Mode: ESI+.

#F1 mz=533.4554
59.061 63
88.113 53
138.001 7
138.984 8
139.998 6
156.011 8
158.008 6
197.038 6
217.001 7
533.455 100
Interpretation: Best ion formula, uncertain: C32H62NaO4+. Another ion of the same compound would help confirm this. Some main peaks are unassigned, so the spectrum may be mixed. Eluted at 5.9 min.

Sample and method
Acquired on: Q-Exactive
Preparation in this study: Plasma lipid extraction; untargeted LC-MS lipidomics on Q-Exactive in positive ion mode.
Sample: run type: pooled QC
Dataset: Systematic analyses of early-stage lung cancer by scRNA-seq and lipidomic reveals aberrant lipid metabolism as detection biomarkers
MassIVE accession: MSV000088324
